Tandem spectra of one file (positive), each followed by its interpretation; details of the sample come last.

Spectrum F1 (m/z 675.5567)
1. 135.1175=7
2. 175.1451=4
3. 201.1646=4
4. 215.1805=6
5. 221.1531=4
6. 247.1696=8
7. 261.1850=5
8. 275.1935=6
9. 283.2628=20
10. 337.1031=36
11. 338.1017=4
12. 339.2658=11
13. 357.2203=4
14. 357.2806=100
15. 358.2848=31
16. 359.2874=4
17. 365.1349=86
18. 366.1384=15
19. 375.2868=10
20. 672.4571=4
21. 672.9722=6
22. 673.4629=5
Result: Ion formula probably C42H75O6+. Eluted at 8.9 min.

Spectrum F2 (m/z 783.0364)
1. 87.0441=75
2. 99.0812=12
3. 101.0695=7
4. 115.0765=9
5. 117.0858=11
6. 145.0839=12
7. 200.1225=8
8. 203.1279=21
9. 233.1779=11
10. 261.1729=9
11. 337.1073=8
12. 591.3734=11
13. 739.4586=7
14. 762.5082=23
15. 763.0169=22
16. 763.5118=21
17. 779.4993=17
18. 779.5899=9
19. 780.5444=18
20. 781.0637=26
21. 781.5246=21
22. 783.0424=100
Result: Small ions: 99.0812 C6H11O+, 87.0441 C4H7O2+. Eluted at 8.9 min.

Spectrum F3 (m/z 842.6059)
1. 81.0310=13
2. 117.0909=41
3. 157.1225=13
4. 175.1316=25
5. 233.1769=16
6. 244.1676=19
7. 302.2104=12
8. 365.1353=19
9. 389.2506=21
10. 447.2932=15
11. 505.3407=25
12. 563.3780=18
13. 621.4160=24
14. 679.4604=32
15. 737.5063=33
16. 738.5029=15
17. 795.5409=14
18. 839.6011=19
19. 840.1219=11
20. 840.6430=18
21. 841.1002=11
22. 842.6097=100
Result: Small ions: 157.1225 C9H17O2+. Eluted at 8.9 min.

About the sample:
Species: Homo sapiens
MS platform: maXis
Material: feces
Project: Danone fermentation study
Keywords: fecal, fermentation, fermented foods
MassIVE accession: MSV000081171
